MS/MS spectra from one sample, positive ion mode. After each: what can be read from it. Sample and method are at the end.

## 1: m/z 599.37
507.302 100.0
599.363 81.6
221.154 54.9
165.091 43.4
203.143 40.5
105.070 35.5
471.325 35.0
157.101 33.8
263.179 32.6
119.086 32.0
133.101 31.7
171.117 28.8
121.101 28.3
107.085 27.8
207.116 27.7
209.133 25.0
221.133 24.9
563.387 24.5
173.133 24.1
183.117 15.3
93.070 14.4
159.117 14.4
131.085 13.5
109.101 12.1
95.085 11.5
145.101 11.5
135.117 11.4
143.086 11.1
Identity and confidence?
Fragments with one fitting formula: 173.133 C13H17+, 171.117 C13H15+, 159.117 C12H15+, 157.101 C12H13+, 145.101 C11H13+, 143.086 C11H11+, 135.117 C10H15+, 133.101 C10H13+, 131.085 C10H11+, 121.101 C9H13+, 119.086 C9H11+, 109.101 C8H13+, 107.085 C8H11+, 105.070 C8H9+, 95.085 C7H11+, 93.070 C7H9+. tR 645 s.

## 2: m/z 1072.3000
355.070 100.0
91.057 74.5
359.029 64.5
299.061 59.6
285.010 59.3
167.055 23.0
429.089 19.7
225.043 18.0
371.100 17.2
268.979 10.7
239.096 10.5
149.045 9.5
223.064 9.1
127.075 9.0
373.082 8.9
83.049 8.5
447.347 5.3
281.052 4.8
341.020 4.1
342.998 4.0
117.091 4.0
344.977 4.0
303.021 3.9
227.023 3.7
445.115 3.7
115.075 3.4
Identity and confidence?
Likely siloxane background ion. Estimated probability 0.95. tR 647 s.

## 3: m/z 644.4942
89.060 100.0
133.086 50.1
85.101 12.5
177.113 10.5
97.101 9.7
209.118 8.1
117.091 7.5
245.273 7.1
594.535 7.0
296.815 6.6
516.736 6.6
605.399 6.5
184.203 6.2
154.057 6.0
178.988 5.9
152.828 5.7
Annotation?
Fragments with one fitting formula: 133.086 C6H13O3+, 97.101 C7H13+, 89.060 C4H9O2+, 85.101 C6H13+. Often a marker: 133.086 (polyethylene glycol unit), 89.060 (polyethylene glycol unit); isomers are possible. tR 649 s.

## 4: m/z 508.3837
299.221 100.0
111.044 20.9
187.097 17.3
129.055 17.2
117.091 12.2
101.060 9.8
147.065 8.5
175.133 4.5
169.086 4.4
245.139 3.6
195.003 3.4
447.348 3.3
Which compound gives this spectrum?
Fragments with one fitting formula: 117.091 C6H13O2+, 101.060 C5H9O2+. tR 651 s.

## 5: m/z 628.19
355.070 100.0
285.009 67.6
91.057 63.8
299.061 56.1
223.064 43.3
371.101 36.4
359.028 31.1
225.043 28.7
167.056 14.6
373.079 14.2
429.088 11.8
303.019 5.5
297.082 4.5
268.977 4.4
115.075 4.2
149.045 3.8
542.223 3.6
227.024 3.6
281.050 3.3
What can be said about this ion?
Likely siloxane background ion. Estimated probability 0.95. tR 655 s.

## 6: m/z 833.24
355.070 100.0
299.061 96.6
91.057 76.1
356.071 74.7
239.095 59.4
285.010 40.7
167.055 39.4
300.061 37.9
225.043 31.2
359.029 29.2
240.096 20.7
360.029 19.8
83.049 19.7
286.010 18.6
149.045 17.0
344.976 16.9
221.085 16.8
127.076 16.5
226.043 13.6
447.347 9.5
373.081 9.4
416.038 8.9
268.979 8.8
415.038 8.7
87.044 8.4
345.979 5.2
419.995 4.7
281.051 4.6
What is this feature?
Likely siloxane background ion. Estimated probability 0.95. tR 658 s.

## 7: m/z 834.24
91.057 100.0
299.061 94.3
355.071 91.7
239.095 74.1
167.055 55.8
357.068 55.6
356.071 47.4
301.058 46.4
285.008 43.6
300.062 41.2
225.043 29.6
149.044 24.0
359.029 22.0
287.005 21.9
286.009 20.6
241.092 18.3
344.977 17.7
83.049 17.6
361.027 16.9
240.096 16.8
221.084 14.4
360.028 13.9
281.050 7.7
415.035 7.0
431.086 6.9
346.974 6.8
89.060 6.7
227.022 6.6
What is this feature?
Fragments with one fitting formula: 89.060 C4H9O2+, 83.049 C5H7O+. tR 658 s.

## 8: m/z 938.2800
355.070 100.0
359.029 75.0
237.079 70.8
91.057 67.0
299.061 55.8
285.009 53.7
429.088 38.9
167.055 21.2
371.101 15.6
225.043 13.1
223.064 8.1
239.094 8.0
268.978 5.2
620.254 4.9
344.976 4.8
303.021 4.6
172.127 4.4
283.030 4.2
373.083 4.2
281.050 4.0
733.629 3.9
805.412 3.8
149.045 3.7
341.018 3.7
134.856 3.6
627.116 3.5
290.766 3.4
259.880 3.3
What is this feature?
Likely siloxane background ion. Estimated probability 0.95. tR 662 s.

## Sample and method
Source given for the study: environmental samples
Instrument: Q Exactive
Preparation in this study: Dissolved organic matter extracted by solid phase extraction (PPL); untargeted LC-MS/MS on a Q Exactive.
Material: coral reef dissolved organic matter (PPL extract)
Setting: coral reef incubation experiment
Extract: solid phase extraction PPL
Title: Coral reef DOM - REACTOME Hawaii 2017
Repository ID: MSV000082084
